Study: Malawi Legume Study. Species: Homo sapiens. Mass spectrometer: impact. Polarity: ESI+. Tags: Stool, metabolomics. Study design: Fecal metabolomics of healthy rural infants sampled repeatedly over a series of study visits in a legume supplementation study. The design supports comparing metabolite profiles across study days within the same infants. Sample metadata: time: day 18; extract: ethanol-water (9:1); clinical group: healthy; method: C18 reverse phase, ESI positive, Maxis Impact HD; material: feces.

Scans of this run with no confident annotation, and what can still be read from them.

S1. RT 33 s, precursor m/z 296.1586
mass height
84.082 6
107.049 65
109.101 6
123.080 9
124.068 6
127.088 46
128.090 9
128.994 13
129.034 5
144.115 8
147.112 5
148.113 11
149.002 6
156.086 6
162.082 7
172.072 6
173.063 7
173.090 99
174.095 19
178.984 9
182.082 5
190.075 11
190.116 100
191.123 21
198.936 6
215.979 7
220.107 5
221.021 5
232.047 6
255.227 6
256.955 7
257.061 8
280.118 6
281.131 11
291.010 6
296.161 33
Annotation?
Tentative composition C12H23N3NaO4+. This ion alone may not settle the call.

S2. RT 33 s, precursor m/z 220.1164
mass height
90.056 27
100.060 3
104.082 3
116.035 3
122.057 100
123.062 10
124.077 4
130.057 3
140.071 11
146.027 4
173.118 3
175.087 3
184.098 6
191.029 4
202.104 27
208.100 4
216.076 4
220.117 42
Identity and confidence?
Mass differences fit H2O to 202.104. Composition C9H18NO5+; not identified further. A better scan would help confirm this. Confidence 0.92.
Structure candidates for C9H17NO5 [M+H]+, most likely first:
pantothenic acid, CC(C)(CO)C(O)C(=O)NCCC(=O)O (45%)
3-[(2,4-dihydroxy-4-methylpentanoyl)amino]propanoic acid, CC(C)(O)CC(O)C(=O)NCCC(=O)O (3%)
not listed (52%)

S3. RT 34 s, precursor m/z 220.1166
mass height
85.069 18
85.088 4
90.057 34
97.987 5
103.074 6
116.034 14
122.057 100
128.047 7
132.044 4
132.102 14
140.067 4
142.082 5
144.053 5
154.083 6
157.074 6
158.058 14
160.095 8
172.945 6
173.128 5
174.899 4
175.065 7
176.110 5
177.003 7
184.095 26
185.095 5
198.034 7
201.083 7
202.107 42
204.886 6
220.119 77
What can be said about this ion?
Mass differences fit 2 H2O to 184.095. [M+H]+ of C9H17NO5, probably pantothenic acid, CC(C)(CO)C(O)C(=O)NCCC(=O)O. Likely class: Organooxygen compounds. Confidence 0.85.
Structure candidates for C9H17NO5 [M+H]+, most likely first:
pantothenic acid, CC(C)(CO)C(O)C(=O)NCCC(=O)O (85%)
not listed (15%)

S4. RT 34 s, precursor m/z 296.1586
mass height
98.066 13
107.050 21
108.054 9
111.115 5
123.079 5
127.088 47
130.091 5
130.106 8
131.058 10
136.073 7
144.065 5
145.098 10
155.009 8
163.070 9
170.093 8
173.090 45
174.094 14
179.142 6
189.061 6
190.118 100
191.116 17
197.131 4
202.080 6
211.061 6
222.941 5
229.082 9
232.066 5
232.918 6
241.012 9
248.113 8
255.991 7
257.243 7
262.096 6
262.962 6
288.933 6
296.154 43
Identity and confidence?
C12H23N3NaO4+; most likely C12H23N3O4 as [M+Na]+. No structure assigned. This ion alone may not settle the call. Confidence 0.72.

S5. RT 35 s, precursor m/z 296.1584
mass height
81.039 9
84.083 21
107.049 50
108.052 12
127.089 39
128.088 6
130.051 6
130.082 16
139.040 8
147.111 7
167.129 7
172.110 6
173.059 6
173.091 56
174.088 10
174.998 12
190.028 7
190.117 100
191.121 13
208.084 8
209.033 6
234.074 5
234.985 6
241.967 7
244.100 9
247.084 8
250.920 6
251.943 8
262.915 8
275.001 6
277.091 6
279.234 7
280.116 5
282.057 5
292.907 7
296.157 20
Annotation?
C12H23N3NaO4+; most likely C12H23N3O4 as [M+Na]+. No structure assigned. This ion alone may not settle the call. Confidence 0.75.

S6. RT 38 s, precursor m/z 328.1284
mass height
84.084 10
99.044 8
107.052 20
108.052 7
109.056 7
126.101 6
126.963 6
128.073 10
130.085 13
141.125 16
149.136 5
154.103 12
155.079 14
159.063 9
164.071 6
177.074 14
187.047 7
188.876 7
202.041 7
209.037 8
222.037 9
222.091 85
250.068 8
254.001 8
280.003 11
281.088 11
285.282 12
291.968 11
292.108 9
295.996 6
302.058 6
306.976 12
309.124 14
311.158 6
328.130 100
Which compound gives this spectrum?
Mass differences fit 2 H2O to 292.108. By mass alone: 99.044 C5H7O2+.

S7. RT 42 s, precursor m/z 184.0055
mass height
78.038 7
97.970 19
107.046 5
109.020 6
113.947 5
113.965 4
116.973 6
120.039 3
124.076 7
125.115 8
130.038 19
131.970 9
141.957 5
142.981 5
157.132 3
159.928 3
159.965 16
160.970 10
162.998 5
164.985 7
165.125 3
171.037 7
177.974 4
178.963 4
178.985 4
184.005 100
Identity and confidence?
Mass differences fit C3H6 to 141.957.

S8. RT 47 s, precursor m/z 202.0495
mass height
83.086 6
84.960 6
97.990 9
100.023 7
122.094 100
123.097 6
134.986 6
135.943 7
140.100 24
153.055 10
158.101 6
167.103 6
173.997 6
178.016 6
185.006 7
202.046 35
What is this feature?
[M+Na]+ of C6H13NO3S, probably Cyclamate, O=S(=O)(O)NC1CCCCC1. Likely class: Organic sulfuric acids and derivatives. A better scan would help confirm this. Confidence 0.86.
Structure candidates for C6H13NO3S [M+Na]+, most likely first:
Cyclamate, O=S(=O)(O)NC1CCCCC1 (86%)
not listed (14%)

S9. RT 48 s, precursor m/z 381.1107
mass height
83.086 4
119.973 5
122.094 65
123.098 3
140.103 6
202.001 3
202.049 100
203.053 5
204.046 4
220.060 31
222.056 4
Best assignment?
Composition C12H26N2NaO6S2+; not identified further.

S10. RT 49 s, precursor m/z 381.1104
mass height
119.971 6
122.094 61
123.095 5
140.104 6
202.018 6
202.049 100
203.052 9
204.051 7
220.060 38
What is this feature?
Composition C12H26N2NaO6S2+; not identified further.

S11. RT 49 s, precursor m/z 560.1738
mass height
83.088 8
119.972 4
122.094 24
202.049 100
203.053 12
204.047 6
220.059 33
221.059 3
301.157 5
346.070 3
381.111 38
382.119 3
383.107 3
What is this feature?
Formula candidates: C25H31NNaO12+ (score 0.16, explains 83%).

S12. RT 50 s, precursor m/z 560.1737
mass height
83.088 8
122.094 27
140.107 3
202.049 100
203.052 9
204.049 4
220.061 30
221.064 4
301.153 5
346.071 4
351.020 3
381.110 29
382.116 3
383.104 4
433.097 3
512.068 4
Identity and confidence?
Formula candidates: C25H31NNaO12+ (score 0.14, explains 89%).

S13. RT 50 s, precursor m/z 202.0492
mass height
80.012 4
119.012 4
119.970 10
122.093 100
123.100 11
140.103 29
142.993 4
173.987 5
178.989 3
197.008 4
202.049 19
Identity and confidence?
Tentatively Cyclamate, O=S(=O)(O)NC1CCCCC1 (C6H13NO3S, [M+Na]+). Likely class: Organic sulfuric acids and derivatives. A better scan would help confirm this. Confidence 0.62.
Structure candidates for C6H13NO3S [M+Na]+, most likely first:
Cyclamate, O=S(=O)(O)NC1CCCCC1 (62%)
not listed (38%)

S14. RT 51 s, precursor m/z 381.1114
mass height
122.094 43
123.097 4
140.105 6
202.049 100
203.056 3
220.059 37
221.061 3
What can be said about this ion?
Composition C12H26N2NaO6S2+; not identified further.

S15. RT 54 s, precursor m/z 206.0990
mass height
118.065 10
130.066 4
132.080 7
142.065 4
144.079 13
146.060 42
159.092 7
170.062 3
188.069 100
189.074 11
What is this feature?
By mass alone: 132.080 C9H10N+, 118.065 C8H8N+.

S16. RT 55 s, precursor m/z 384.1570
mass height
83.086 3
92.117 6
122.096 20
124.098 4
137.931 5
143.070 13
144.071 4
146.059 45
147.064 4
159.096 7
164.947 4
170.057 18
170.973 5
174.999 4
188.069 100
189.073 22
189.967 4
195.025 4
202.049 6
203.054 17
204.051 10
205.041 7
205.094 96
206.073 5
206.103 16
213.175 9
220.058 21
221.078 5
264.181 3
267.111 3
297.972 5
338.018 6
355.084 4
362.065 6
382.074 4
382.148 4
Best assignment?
Tentative composition C20H22N3O5+. A better scan would help confirm this. Confidence 0.69.
